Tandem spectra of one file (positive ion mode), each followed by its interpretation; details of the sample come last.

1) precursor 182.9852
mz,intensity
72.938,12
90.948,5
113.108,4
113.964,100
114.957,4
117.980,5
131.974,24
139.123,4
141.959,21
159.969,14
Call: Reads as inorganic or metal-containing ion. Retention time: 5.5 min.

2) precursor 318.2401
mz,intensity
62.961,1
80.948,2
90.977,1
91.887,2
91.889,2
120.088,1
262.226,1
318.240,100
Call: Composition C18H33NNaO2+; not identified further. This ion alone may not settle the call. Retention time: 5.5 min.

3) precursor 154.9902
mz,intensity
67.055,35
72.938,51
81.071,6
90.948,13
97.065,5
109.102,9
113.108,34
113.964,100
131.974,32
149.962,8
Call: Probably not a sample metabolite as such: iron adduct ion, FeC4H7N2O+. Retention time: 5.5 min.

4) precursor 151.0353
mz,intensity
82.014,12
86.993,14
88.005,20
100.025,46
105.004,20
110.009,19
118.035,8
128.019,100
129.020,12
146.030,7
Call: Probably not a sample metabolite as such: magnesium adduct ion, MgC5H7N2O2+. Retention time: 5.6 min.

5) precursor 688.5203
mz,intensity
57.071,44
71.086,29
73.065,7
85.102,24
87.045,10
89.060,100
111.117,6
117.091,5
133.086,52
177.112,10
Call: Tentatively CCCCCCCCCCCCOCCOCCOCCOCCOCCOCCOCCOCCOCCOCCOCCO or a related isomer (C34H70O12, [M+NH4]+). Likely class: Organooxygen compounds. Retention time: 5.6 min.
Chance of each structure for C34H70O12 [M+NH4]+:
- CCCCCCCCCCCCOCCOCCOCCOCCOCCOCCOCCOCCOCCOCCOCCO, p=57%
- other, p=43%
Fragment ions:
- 57.071: C4H9+
- 71.086: C5H11+
- 73.065: C4H9O+
- 85.102: C6H13+
- 87.045: C4H7O2+
- 89.060: C4H9O2+
- 111.117: C8H15+
- 117.091: C6H13O2+
- 133.086: C6H13O3+
- 177.112: C8H17O4+

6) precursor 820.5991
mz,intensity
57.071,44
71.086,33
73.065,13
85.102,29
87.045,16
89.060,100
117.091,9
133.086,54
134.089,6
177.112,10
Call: Ion C40H86NO15+, likely [M+NH4]+ of C40H82O15; structure open. Retention time: 5.6 min.
Chance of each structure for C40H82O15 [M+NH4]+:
- CCCCCCCCCCCCOCCOCCOCCOCCOCCOCCOCCOCCOCCOCCOCCOCCOCCOCCO, p=30%
- other, p=70%
Fragment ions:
- 57.071: C4H9+
- 71.086: C5H11+
- 73.065: C4H9O+
- 85.102: C6H13+
- 87.045: C4H7O2+
- 89.060: C4H9O2+
- 117.091: C6H13O2+
- 133.086: C6H13O3+
- 177.112: C8H17O4+

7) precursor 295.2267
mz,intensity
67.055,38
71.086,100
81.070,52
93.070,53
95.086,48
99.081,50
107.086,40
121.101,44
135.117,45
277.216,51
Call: Ion C18H31O3+, likely [M+H]+ of C18H30O3; structure open. Likely class: Fatty Acyls. Retention time: 5.6 min.
Fragment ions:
- 67.055: C5H7+
- 71.086: C5H11+
- 81.070: C6H9+
- 93.070: C7H9+
- 95.086: C7H11+
- 99.081: C6H11O+ (C12H20O2 lost)
- 107.086: C8H11+ (C10H20O3 lost)
- 121.101: C9H13+ (C9H18O3 lost)
- 135.117: C10H15+ (C8H16O3 lost)
- 277.216: C18H29O2+ (H2O lost)

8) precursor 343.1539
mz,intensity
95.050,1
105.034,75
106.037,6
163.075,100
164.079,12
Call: [M+H]+ of C20H22O5; best candidate, uncertain: Di(propylene glycol) dibenzoate, CC(COCC(C)OC(=O)c1ccccc1)OC(=O)c1ccccc1. Likely class: Benzene and substituted derivatives. Retention time: 5.6 min.
Chance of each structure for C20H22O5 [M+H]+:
- Di(propylene glycol) dibenzoate, CC(COCC(C)OC(=O)c1ccccc1)OC(=O)c1ccccc1, p=61%
- 2-(2-benzoyloxypropoxy)propyl benzoate, CC(COC(=O)c1ccccc1)OCC(C)OC(=O)c1ccccc1, p=11%
- 3-(3-benzoyloxypropoxy)propyl benzoate, O=C(OCCCOCCCOC(=O)c1ccccc1)c1ccccc1, p=10%
- 2-(1-benzoyloxypropan-2-yloxy)propyl benzoate, CC(COC(=O)c1ccccc1)OC(C)COC(=O)c1ccccc1, p=9%
- other, p=9%
Fragment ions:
- 105.034: C7H5O+
- 163.075: C10H11O2+ (C10H12O3 lost)

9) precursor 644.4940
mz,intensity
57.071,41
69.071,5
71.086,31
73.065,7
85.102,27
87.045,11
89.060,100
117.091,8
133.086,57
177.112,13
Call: Tentatively CCCCCCCCCCCCOCCOCCOCCOCCOCCOCCOCCOCCOCCOCCO or a related isomer (C32H66O11, [M+NH4]+). Likely class: Organooxygen compounds. Retention time: 5.6 min.
Chance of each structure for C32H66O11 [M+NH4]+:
- CCCCCCCCCCCCOCCOCCOCCOCCOCCOCCOCCOCCOCCOCCO, p=54%
- other, p=46%
Fragment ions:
- 57.071: C4H9+
- 69.071: C5H9+
- 71.086: C5H11+
- 73.065: C4H9O+
- 85.102: C6H13+
- 87.045: C4H7O2+
- 89.060: C4H9O2+
- 117.091: C6H13O2+
- 133.086: C6H13O3+
- 177.112: C8H17O4+

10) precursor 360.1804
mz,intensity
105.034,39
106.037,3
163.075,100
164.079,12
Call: [M+NH4]+ of C20H22O5; best candidate, uncertain: Di(propylene glycol) dibenzoate, CC(COCC(C)OC(=O)c1ccccc1)OC(=O)c1ccccc1. Likely class: Benzene and substituted derivatives. Retention time: 5.6 min.
Chance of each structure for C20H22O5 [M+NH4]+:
- Di(propylene glycol) dibenzoate, CC(COCC(C)OC(=O)c1ccccc1)OC(=O)c1ccccc1, p=63%
- 2-(2-benzoyloxypropoxy)propyl benzoate, CC(COC(=O)c1ccccc1)OCC(C)OC(=O)c1ccccc1, p=14%
- 2-(1-benzoyloxypropan-2-yloxy)propyl benzoate, CC(COC(=O)c1ccccc1)OC(C)COC(=O)c1ccccc1, p=6%
- 3-(3-benzoyloxypropoxy)propyl benzoate, O=C(OCCCOCCCOC(=O)c1ccccc1)c1ccccc1, p=4%
- other, p=13%
Fragment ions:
- 105.034: C7H5O+
- 163.075: C10H11O2+ (C10H15NO3 lost)

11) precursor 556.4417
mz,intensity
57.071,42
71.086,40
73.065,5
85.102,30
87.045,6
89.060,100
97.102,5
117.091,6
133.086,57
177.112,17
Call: [M+NH4]+ of C28H58O9; probably Octaethylene glycol monododecyl ether, CCCCCCCCCCCCOCCOCCOCCOCCOCCOCCOCCOCCO or a near isomer. Likely class: Organooxygen compounds. Retention time: 5.7 min.
Chance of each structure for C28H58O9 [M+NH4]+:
- Octaethylene glycol monododecyl ether, CCCCCCCCCCCCOCCOCCOCCOCCOCCOCCOCCOCCO, p=74%
- other, p=26%
Fragment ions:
- 57.071: C4H9+
- 71.086: C5H11+
- 73.065: C4H9O+
- 85.102: C6H13+
- 87.045: C4H7O2+
- 89.060: C4H9O2+
- 97.102: C7H13+
- 117.091: C6H13O2+
- 133.086: C6H13O3+
- 177.112: C8H17O4+

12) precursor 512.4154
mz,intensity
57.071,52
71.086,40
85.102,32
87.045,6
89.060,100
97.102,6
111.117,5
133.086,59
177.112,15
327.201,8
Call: Tentatively Dodecylheptaglycol, CCCCCCCCCCCCOCCOCCOCCOCCOCCOCCOCCO or a related isomer (C26H54O8, [M+NH4]+). Likely class: Organooxygen compounds. Retention time: 5.7 min.
Chance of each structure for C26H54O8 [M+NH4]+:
- Dodecylheptaglycol, CCCCCCCCCCCCOCCOCCOCCOCCOCCOCCOCCO, p=54%
- other, p=46%
Fragment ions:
- 57.071: C4H9+
- 71.086: C5H11+
- 85.102: C6H13+
- 87.045: C4H7O2+
- 89.060: C4H9O2+
- 97.102: C7H13+
- 111.117: C8H15+
- 133.086: C6H13O3+
- 177.112: C8H17O4+

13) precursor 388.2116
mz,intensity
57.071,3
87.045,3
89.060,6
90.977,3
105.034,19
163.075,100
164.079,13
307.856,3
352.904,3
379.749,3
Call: Tentative composition C22H30NO5+. Retention time: 5.7 min.
Fragment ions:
- 105.034: C7H5O+
- 163.075: C10H11O2+

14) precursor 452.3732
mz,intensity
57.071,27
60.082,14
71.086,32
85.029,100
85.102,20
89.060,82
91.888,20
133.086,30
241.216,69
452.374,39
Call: Low-mass fragments fit 133.086 C6H13O3+, 89.060 C4H9O2+, 85.102 C6H13+, 85.029 C4H5O2+. Possible markers: 133.086 (polyethylene glycol unit), 89.060 (polyethylene glycol unit), 85.029 (the acylcarnitine marker). Retention time: 5.7 min.

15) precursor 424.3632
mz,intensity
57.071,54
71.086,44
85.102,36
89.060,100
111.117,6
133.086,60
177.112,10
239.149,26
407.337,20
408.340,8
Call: Tentatively Laureth-5, CCCCCCCCCCCCOCCOCCOCCOCCOCCO or a related isomer (C22H46O6, [M+NH4]+). Likely class: Organooxygen compounds. Retention time: 5.7 min.
Chance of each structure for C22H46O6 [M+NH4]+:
- Laureth-5, CCCCCCCCCCCCOCCOCCOCCOCCOCCO, p=69%
- CCCCCC(C)CCCCCOCCOCCOCCOCCOCCO, p=7%
- CCCCCCCCC(C)CCOCCOCCOCCOCCOCCO, p=6%
- CCCCCCC(C)CCCCOCCOCCOCCOCCOCCO, p=3%
- other, p=15%
Fragment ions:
- 57.071: C4H9+
- 71.086: C5H11+
- 85.102: C6H13+
- 111.117: C8H15+
- 239.149: C10H23O6+ (C12H27N lost)
- 407.337: C22H47O6+ (NH3 lost)

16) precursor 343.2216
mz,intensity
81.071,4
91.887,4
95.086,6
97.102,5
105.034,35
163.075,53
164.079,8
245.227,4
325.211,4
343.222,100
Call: Low-mass fragments fit 97.102 C7H13+, 95.086 C7H11+. Retention time: 5.7 min.

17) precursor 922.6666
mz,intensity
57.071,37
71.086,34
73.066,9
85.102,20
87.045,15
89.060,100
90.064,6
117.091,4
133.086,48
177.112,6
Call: Tentatively CCCCCCCCCCCCCOCCOCCOCCOCCOCCOCCOCCOCCOCCOCCOCCOCCOCCOCCOCCOCCO or a related isomer (C45H92O17, [M+NH4]+). Retention time: 5.7 min.
Chance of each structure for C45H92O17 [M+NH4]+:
- CCCCCCCCCCCCCOCCOCCOCCOCCOCCOCCOCCOCCOCCOCCOCCOCCOCCOCCOCCOCCO, p=33%
- CC(C)CCCCCCCCCCOCCOCCOCCOCCOCCOCCOCCOCCOCCOCCOCCOCCOCCOCCOCCOCCO, p=9%
- other, p=58%
Fragment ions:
- 57.071: C4H9+
- 71.086: C5H11+
- 73.066: C4H9O+
- 85.102: C6H13+
- 87.045: C4H7O2+
- 89.060: C4H9O2+
- 117.091: C6H13O2+
- 133.086: C6H13O3+
- 177.112: C8H17O4+

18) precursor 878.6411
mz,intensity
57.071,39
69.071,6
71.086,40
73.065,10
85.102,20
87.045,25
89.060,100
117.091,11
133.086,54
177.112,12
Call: Tentatively CCCCCCCCCCCCCOCCOCCOCCOCCOCCOCCOCCOCCOCCOCCOCCOCCOCCOCCOCCO or a related isomer (C43H88O16, [M+NH4]+). Likely class: Organooxygen compounds. Retention time: 5.8 min.
Chance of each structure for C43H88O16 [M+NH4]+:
- CCCCCCCCCCCCCOCCOCCOCCOCCOCCOCCOCCOCCOCCOCCOCCOCCOCCOCCOCCO, p=28%
- CC(C)CCCCCCCCCCOCCOCCOCCOCCOCCOCCOCCOCCOCCOCCOCCOCCOCCOCCOCCO, p=7%
- other, p=65%
Fragment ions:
- 57.071: C4H9+
- 69.071: C5H9+
- 71.086: C5H11+
- 73.065: C4H9O+
- 85.102: C6H13+
- 87.045: C4H7O2+
- 89.060: C4H9O2+
- 117.091: C6H13O2+
- 133.086: C6H13O3+
- 177.112: C8H17O4+

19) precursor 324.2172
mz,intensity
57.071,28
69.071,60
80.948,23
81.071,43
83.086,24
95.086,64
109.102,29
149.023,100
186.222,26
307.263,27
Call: Tentative composition C18H30NO4+. Retention time: 5.8 min.
Fragment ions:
- 57.071: C4H9+
- 69.071: C5H9+
- 81.071: C6H9+
- 83.086: C6H11+
- 95.086: C7H11+
- 109.102: C8H13+
- 149.023: C8H5O3+ (C10H25NO lost)

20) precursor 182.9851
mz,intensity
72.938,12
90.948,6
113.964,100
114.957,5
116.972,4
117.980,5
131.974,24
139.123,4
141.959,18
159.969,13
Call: Reads as inorganic or metal-containing ion. Retention time: 5.8 min.

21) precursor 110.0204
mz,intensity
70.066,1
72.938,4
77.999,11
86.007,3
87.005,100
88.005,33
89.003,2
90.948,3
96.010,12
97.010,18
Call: Probably not a sample metabolite as such: magnesium adduct ion, MgC2H4N3O+. A better scan would help confirm this. Retention time: 5.8 min.

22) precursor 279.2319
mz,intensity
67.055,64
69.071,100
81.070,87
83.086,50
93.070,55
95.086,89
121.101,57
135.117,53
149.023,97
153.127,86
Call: Tentatively the lipid FA 18:2;O (C18H32O3, [M+H-H2O]+). Retention time: 5.9 min.
Fragment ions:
- 67.055: C5H7+
- 69.071: C5H9+
- 81.070: C6H9+ (C12H22O2 lost)
- 83.086: C6H11+ (C12H20O2 lost)
- 93.070: C7H9+ (C11H22O2 lost)
- 95.086: C7H11+ (C11H20O2 lost)
- 121.101: C9H13+ (C9H18O2 lost)
- 135.117: C10H15+ (C8H16O2 lost)
- 153.127: C10H17O+ (C8H14O lost)

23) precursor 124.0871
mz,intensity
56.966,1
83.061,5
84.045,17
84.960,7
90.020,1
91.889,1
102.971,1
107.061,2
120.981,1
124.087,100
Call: Tentative composition C6H10N3+. Retention time: 5.9 min.

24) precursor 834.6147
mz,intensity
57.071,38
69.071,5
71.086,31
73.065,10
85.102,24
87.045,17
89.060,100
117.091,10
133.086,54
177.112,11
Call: Ion C41H88NO15+, likely [M+NH4]+ of C41H84O15; structure open. Likely class: Organooxygen compounds. Retention time: 5.9 min.
Chance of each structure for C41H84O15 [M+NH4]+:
- CCCCCCCCCCCCCOCCOCCOCCOCCOCCOCCOCCOCCOCCOCCOCCOCCOCCOCCO, p=28%
- CC(C)CCCCCCCCCCOCCOCCOCCOCCOCCOCCOCCOCCOCCOCCOCCOCCOCCOCCO, p=6%
- other, p=66%
Fragment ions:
- 57.071: C4H9+
- 69.071: C5H9+
- 71.086: C5H11+
- 73.065: C4H9O+
- 85.102: C6H13+
- 87.045: C4H7O2+
- 89.060: C4H9O2+
- 117.091: C6H13O2+
- 133.086: C6H13O3+
- 177.112: C8H17O4+

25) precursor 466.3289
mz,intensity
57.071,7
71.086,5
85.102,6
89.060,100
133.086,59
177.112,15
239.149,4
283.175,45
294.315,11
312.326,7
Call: Tentatively the lipid LPE O-18:1 (C23H48NO6P, [M+H]+). Retention time: 5.9 min.
Fragment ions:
- 57.071: C4H9+
- 71.086: C5H11+
- 85.102: C6H13+
- 294.315: C20H40N+ (C3H9O6P lost)
- 312.326: C20H42NO+ (C3H7O5P lost)

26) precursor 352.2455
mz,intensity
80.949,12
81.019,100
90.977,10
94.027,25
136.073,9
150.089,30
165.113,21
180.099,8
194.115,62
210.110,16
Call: Ion C18H35NNaO4+, likely [M+Na]+ of C18H35NO4; structure open. Retention time: 5.9 min.
Chance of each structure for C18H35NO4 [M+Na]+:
- CCCCCCCCC1OOC(CCCCCCCC(N)=O)O1 (in silico), p=19%
- other, p=81%
Fragment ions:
- 81.019: CH5O4+
- 94.027: C3H5NNaO+
- 136.073: C6H11NNaO+
- 150.089: C7H13NNaO+
- 165.113: C7H17O4+ (C11H18NNa lost)
- 180.099: C8H15NNaO2+ (C10H20O2 lost)
- 194.115: C9H17NNaO2+ (C9H18O2 lost)
- 210.110: C9H17NNaO3+ (C9H18O lost)

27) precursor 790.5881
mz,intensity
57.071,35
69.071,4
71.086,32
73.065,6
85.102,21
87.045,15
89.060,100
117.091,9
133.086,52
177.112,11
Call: Ion C39H84NO14+, likely [M+NH4]+ of C39H80O14; structure open. Likely class: Organooxygen compounds. Retention time: 5.9 min.
Chance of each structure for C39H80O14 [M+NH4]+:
- CCCCCCCCCCCCCOCCOCCOCCOCCOCCOCCOCCOCCOCCOCCOCCOCCOCCO, p=26%
- CC(C)CCCCCCCCCCOCCOCCOCCOCCOCCOCCOCCOCCOCCOCCOCCOCCOCCO, p=5%
- other, p=69%
Fragment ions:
- 57.071: C4H9+
- 69.071: C5H9+
- 71.086: C5H11+
- 73.065: C4H9O+
- 85.102: C6H13+
- 87.045: C4H7O2+
- 89.060: C4H9O2+
- 117.091: C6H13O2+
- 133.086: C6H13O3+
- 177.112: C8H17O4+

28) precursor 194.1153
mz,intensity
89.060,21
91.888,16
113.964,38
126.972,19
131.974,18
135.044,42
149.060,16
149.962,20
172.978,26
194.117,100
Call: Reads as inorganic or metal-containing ion. A better scan would help confirm this. Retention time: 6.0 min.

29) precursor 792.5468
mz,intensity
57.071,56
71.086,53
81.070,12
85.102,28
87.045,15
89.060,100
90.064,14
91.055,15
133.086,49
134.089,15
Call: Low-mass fragments fit 133.086 C6H13O3+, 91.055 C7H7+, 89.060 C4H9O2+, 87.045 C4H7O2+, 85.102 C6H13+, 81.070 C6H9+. Possible markers: 133.086 (polyethylene glycol unit), 91.055 (benzyl or tropylium), 89.060 (polyethylene glycol unit). Retention time: 6.0 min.

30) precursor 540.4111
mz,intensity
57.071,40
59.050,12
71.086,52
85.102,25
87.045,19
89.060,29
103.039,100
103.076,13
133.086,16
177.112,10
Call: Tentatively CCCCCCCCCCCCCOCCOCCOCCOCCOCCOCCOCC(=O)O or a related isomer (C27H54O9, [M+NH4]+). Likely class: Carboxylic acids and derivatives. Retention time: 6.0 min.
Chance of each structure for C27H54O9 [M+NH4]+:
- CCCCCCCCCCCCCOCCOCCOCCOCCOCCOCCOCC(=O)O, p=65%
- other, p=35%
Fragment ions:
- 57.071: C4H9+
- 59.050: C3H7O+
- 71.086: C5H11+
- 85.102: C6H13+
- 87.045: C4H7O2+
- 89.060: C4H9O2+
- 103.039: C4H7O3+
- 103.076: C5H11O2+
- 133.086: C6H13O3+
- 177.112: C8H17O4+

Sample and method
Source: Homo sapiens
Mass spectrometer: Q Exactive
Study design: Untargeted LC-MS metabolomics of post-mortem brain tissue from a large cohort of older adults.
Sample: material: brain tissue
Study: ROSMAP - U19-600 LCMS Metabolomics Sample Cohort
Tags: brain
